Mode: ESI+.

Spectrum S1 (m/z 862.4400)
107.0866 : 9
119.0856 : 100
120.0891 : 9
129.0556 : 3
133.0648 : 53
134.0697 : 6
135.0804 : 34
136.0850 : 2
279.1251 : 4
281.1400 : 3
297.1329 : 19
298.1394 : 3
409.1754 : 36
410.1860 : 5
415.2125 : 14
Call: By mass alone: 135.0804 C9H11O+, 119.0856 C9H11+. Observed at 5.2 min.

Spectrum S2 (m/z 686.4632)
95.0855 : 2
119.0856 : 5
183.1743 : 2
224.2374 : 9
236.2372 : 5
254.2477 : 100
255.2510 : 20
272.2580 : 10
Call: Ranked ion formulas (unconfirmed): C40H64NO8+ (80% of fragment height). The first would be C40H63NO8 as [M+H]+. Assuming C40H64NO8+: main product ions: 272.2580 C16H34NO2+, 254.2477 C16H32NO+, 236.2372 C16H30N+, 224.2374 C15H30N+, 119.0856 C9H11+. Observed at 5.1 min.

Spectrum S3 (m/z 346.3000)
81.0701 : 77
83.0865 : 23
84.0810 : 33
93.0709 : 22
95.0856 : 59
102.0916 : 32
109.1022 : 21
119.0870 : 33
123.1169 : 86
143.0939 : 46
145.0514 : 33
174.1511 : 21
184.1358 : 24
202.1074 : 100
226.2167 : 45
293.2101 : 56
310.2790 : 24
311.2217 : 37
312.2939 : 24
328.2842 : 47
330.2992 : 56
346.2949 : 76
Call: Precursor loses 2 H2O to 310.2790. By mass alone: 102.0916 C5H12NO+, 95.0856 C7H11+, 84.0810 C5H10N+, 81.0701 C6H9+. Commonly read as 84.0810 (lysine or pipecolate immonium), though other structures fit. Observed at 5.0 min.

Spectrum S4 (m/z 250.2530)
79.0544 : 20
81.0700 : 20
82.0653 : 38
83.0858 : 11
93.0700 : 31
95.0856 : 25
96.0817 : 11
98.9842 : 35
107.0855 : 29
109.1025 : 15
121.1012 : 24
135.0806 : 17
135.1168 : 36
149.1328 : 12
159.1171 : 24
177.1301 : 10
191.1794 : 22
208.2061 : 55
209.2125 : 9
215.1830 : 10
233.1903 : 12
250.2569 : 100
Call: Precursor loses C3H6 to 208.2061, C3H9N to 191.1794. By mass alone: 149.1328 C11H17+, 107.0855 C8H11+, 95.0856 C7H11+, 93.0700 C7H9+, 83.0858 C6H11+, 82.0653 C5H8N+, 81.0700 C6H9+, 79.0544 C6H7+. Ranked ion formulas (unconfirmed): C17H32N+ (66% of fragment height). Observed at 5.1 min.

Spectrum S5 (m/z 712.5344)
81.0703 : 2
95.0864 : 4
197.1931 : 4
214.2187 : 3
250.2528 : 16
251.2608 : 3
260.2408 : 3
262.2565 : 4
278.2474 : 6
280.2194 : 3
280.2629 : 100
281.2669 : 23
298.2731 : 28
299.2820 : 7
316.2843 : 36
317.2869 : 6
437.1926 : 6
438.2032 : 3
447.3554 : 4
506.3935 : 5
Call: Best ion formula, uncertain: C40H74NO9+. Observed at 5.1 min.
Peak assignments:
  316.2843 = C18H38NO3+
  298.2731 = C18H36NO2+
  280.2629 = C18H34NO+
  278.2474 = C18H32NO+
  250.2528 = C17H32N+

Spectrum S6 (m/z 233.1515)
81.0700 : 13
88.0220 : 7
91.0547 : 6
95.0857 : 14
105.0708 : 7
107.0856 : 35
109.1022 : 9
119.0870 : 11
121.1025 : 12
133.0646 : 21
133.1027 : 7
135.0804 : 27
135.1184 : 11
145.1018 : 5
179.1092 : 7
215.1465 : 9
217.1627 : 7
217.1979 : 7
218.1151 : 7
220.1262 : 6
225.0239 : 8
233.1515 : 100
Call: Best ion formula, uncertain: C13H22NaO2+. This ion alone may not settle the call. Observed at 5.1 min.

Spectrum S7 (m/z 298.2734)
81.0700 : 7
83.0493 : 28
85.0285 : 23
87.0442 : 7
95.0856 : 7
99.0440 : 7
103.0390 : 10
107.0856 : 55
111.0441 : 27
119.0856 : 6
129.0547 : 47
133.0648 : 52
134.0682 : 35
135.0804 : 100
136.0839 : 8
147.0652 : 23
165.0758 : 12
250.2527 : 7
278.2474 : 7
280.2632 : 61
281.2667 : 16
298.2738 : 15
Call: Ion C18H36NO2+, likely [M+H]+ of C18H35NO2; structure open. This scan alone may not settle the call. Observed at 5.1 min.
Peak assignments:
  298.2738 = C18H36NO2+ (precursor)
  280.2632 = C18H34NO+ loss of H2O
  250.2527 = C17H32N+ loss of CH4O2
  135.0804 = C9H11O+
  119.0856 = C9H11+
  111.0441 = C6H7O2+
  107.0856 = C8H11+
  99.0440 = C5H7O2+
  95.0856 = C7H11+
  87.0442 = C4H7O2+
  85.0285 = C4H5O2+
  83.0493 = C5H7O+
  81.0700 = C6H9+

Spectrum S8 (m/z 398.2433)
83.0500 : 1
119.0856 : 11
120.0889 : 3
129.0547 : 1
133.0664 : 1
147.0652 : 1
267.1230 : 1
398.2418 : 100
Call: By mass alone: 129.0547 C6H9O3+, 119.0856 C9H11+. Observed at 5.1 min.

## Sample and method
Listed for the study as a whole: Homo sapiens, Propionibacterium acnes
MS platform: Q Exactive
Study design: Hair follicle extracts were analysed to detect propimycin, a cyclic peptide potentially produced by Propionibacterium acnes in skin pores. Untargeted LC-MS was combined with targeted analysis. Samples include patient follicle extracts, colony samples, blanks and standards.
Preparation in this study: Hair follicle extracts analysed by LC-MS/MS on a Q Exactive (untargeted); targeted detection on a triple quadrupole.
Project: hair follicles propimycin detection
Accession: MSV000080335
